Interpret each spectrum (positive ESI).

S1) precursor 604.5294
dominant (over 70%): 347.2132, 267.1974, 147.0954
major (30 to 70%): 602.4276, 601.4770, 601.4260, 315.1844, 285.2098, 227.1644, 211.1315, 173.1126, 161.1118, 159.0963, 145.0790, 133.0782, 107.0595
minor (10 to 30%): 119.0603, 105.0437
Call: Small ions: 119.0603 C7H7N2+. No formula scored well. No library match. Eluted at 10.1 min.

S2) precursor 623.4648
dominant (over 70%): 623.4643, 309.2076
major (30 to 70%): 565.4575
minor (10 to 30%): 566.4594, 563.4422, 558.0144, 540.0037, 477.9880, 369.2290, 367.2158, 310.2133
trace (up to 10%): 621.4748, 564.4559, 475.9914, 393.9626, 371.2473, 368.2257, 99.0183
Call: Neutral losses: C2H4O2 to 563.4422. Small ions: 99.0183 C3H3N2O2+. Candidate ion formulas, none certain: C35H63N2O7+ (43% of fragment height). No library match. Eluted at 10.9 min.

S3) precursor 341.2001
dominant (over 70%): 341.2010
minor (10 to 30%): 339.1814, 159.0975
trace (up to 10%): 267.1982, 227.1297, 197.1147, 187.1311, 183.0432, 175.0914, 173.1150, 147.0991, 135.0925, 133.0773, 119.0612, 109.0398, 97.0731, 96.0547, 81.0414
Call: Neutral losses: C2H2O3 to 267.1982. Small ions: 109.0398 C5H5N2O+. No formula scored well. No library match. Eluted at 9.7 min.

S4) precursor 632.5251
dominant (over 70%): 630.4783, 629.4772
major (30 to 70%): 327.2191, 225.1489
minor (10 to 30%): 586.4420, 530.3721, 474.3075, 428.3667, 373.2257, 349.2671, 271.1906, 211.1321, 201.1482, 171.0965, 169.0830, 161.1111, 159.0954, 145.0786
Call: No formula scored well. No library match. Eluted at 10.4 min.

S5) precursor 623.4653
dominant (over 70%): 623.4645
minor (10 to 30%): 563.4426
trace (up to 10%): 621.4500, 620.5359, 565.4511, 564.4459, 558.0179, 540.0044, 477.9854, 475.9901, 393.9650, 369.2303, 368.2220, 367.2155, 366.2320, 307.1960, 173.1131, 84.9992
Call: Neutral losses: C2H4O2 to 563.4426. No formula scored well. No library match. Eluted at 10.5 min.

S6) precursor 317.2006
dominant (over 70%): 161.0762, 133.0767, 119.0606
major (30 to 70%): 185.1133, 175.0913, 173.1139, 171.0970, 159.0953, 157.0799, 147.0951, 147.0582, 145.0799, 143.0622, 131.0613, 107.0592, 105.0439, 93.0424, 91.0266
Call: Small ions: 119.0606 C7H7N2+. No formula scored well. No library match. Eluted at 9.5 min.

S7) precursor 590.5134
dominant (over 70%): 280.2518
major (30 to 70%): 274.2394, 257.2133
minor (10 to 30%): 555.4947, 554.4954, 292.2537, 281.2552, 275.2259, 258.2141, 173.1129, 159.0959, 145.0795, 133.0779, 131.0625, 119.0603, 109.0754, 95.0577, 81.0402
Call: Small ions: 119.0603 C7H7N2+. No formula scored well. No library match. Eluted at 10.0 min.

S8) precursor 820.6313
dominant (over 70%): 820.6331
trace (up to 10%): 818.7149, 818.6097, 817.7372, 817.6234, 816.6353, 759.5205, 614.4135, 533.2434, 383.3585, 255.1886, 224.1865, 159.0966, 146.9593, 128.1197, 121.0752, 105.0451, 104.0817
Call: Small ions: 105.0451 C6H5N2+, 104.0817 C3H10N3O+. No formula scored well. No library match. Eluted at 10.9 min.

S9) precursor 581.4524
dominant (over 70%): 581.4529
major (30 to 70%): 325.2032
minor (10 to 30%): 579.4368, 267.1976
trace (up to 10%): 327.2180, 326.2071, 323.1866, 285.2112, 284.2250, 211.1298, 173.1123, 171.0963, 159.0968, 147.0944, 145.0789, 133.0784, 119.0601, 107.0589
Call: Small ions: 119.0601 C7H7N2+. No formula scored well. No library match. Eluted at 10.0 min.

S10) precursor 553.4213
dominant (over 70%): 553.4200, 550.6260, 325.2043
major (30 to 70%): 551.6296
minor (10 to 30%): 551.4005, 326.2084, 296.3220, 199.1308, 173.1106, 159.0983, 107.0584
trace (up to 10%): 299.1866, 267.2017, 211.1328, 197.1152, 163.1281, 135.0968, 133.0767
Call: No formula scored well. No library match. Eluted at 9.6 min.

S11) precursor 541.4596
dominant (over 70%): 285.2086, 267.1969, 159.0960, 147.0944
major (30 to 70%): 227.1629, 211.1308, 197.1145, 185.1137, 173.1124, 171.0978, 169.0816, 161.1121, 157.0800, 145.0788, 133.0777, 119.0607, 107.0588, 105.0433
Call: Small ions: 119.0607 C7H7N2+. No formula scored well. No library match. Eluted at 9.8 min.

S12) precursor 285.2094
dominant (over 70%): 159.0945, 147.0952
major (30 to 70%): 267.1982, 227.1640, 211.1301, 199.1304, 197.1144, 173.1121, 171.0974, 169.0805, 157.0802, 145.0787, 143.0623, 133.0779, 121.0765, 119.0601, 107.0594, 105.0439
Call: Neutral losses: H2O to 267.1982. No formula scored well. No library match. Eluted at 10.1 min.

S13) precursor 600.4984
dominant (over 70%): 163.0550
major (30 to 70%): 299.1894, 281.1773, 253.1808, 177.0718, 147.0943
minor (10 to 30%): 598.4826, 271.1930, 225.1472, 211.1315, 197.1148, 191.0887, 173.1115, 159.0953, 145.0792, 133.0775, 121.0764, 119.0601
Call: Small ions: 119.0601 C7H7N2+. No formula scored well. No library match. Eluted at 10.5 min.

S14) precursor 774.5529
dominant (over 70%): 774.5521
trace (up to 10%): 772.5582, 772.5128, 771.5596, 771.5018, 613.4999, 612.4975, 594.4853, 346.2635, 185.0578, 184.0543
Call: Best ion formula, uncertain: C43H77NNaO9+. This scan alone may not settle the call. Eluted at 9.4 min.

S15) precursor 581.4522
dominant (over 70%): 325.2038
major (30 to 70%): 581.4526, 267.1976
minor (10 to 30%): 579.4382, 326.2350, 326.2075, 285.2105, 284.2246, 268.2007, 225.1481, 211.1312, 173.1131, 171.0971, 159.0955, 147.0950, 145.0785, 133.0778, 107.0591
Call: No formula scored well. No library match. Eluted at 9.9 min.

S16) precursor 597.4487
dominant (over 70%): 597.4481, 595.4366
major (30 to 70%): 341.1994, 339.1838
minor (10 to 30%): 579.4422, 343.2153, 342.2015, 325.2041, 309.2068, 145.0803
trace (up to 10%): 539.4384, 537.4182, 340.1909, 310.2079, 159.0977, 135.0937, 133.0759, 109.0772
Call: No formula scored well. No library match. Eluted at 10.3 min.

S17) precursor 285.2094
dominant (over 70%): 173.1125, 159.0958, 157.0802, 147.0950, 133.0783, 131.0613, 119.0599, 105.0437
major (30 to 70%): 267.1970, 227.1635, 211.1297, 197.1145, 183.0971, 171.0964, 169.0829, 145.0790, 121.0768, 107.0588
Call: No formula scored well. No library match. Eluted at 9.9 min.

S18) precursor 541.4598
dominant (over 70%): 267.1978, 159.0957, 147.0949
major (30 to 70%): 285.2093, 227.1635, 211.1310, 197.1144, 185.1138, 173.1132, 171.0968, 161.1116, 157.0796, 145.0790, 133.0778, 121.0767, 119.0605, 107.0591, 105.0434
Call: Small ions: 119.0605 C7H7N2+. No formula scored well. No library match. Eluted at 9.9 min.

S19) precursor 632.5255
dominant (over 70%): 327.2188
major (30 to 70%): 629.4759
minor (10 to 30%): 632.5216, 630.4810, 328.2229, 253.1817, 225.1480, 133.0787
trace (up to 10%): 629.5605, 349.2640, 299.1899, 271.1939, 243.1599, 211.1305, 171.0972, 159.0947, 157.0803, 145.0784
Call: No formula scored well. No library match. Eluted at 10.4 min.

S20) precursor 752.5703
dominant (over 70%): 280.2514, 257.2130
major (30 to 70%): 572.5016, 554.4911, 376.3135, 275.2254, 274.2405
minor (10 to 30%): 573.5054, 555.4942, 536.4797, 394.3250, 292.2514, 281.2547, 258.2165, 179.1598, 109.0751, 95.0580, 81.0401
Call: Best ion formula, uncertain: C43H78NO9+. This ion alone may not settle the call. Eluted at 9.4 min.

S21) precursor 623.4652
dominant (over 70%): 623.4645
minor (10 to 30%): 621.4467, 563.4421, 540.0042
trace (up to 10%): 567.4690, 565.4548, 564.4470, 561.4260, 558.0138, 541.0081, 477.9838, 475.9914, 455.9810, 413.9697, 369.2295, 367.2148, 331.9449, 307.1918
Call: Neutral losses: C2H4O2 to 563.4421. No formula scored well. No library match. Eluted at 10.4 min.

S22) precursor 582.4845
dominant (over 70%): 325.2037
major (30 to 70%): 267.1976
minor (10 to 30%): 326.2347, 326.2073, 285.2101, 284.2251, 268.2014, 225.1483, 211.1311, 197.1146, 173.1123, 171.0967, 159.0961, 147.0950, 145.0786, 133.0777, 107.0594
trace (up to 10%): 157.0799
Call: No formula scored well. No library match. Eluted at 9.9 min.

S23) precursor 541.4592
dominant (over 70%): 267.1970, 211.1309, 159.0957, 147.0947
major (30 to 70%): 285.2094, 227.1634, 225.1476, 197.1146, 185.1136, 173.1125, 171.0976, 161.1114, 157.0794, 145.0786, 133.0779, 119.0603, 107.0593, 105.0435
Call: Small ions: 119.0603 C7H7N2+. No formula scored well. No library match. Eluted at 10.1 min.

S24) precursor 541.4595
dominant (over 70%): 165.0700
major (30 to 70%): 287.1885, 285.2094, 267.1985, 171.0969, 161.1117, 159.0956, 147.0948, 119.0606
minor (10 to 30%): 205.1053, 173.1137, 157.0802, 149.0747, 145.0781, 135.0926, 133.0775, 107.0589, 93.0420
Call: Small ions: 119.0606 C7H7N2+. No formula scored well. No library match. Eluted at 10.2 min.

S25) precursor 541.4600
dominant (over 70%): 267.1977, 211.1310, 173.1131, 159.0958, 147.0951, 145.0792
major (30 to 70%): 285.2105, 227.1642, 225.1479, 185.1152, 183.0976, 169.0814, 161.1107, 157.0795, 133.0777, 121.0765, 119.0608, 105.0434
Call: Small ions: 119.0608 C7H7N2+. No formula scored well. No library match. Eluted at 9.9 min.

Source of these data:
Species: Sarcophyton glaucum
Acquired on: maXis
Preparation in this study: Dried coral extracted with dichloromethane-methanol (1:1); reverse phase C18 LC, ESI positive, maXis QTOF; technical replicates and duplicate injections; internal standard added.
Sample: method: C18 reverse phase, ESI positive, maXis; latitude and longitude as deposited: 7.21 N, 134.38 E; setting: Neco Channel; extract: dichloromethane-methanol (1:1); material: soft coral crude extract; strain: S. glaucum clade D
Study: Sarcophyton coral samples from Palau
MassIVE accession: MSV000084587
